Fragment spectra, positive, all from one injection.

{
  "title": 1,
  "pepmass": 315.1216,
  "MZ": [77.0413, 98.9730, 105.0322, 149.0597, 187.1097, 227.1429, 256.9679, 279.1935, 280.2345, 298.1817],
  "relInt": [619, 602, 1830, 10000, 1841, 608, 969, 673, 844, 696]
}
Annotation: Tentatively Diethylene glycol dibenzoate, O=C(OCCOCCOC(=O)c1ccccc1)c1ccccc1 (C18H18O5, [M+H]+). A better scan would help confirm this. (p = 0.53). tR 38 s.
Annotated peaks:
149.0597 C9H9O2+
227.1429 C16H19O+ (C2O4 lost)
Chance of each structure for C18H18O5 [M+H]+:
Diethylene glycol dibenzoate, O=C(OCCOCCOC(=O)c1ccccc1)c1ccccc1 0.53
none of these 0.47

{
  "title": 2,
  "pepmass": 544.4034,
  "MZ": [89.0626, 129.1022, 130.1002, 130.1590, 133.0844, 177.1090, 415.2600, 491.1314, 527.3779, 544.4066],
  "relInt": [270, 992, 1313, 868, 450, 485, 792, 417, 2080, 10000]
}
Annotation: Best ion formula, uncertain: C26H58NO10+. This spectrum alone may not be enough to confirm it. tR 39 s.

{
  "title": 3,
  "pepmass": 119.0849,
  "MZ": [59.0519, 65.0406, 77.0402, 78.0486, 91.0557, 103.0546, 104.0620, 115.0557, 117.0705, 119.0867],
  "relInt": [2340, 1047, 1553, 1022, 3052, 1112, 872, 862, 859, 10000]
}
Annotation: Best ion formula, uncertain: C9H11+. May be an in-source fragment. tR 36 s.

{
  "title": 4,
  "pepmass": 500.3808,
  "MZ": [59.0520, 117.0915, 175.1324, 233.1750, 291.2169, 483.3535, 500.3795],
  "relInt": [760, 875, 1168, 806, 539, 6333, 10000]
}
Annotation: Tentatively PPG (8), CC(O)COC(C)COC(C)COC(C)COC(C)COC(C)COC(C)COC(C)CO or a related isomer (C24H50O9, [M+NH4]+). Class: Organooxygen compounds. (p = 0.68). tR 32 s.
Annotated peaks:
117.0915 C6H13O2+
175.1324 C9H19O3+
233.1750 C12H25O4+
483.3535 C24H51O9+ (NH3 lost)
500.3795 C24H54NO9+ (precursor)
Chance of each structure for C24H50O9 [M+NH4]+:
PPG (8), CC(O)COC(C)COC(C)COC(C)COC(C)COC(C)COC(C)COC(C)CO 0.20
CC(O)COC(C)COC(C)COC(C)COCC(C)OCC(C)OCC(C)OCC(C)O 0.07
OCCCOCCCOCCCOCCCOCCCOCCCOCCCOCCCO 0.06
none of these 0.67

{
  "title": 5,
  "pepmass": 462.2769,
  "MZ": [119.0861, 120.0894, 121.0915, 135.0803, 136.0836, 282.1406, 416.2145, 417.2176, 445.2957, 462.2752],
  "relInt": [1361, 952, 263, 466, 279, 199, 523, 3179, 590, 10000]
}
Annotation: Precursor loses C2H7N to 417.2176. By mass alone: 119.0861 C9H11+. tR 34 s.

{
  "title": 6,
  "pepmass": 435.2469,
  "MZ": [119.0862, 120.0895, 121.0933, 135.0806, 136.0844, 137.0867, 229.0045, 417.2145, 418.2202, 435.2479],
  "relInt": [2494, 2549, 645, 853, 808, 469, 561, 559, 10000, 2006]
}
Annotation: Precursor loses NH3 to 418.2202. By mass alone: 119.0862 C9H11+. tR 37 s.

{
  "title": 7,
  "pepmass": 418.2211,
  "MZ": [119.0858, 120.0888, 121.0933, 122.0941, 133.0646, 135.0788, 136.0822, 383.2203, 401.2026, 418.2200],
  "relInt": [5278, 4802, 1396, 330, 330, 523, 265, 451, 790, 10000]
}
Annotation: Best ion formula, uncertain: C23H32NO6+. This spectrum alone may not be enough to confirm it. tR 36 s.

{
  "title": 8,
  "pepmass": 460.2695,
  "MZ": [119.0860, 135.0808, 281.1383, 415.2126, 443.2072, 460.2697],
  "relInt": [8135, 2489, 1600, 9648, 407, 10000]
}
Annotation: Best ion formula, uncertain: C26H38NO6+. (p = 0.59). tR 41 s.
Annotated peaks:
119.0860 C9H11+
135.0808 C9H11O+
281.1383 C15H21O5+
415.2126 C24H31O6+ (C2H7N lost)
460.2697 C26H38NO6+ (precursor)

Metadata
Species: Rattus norvegicus
Treatment: untrained control
Material: plasma
Strain: high capacity runner (HCR)
Method: RP LC-QTOF
Time: 14 week of age
Sex: Male
Study: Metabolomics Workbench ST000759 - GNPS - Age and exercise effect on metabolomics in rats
Keywords: Metabolomics Workbench, ST000759, MS analysis
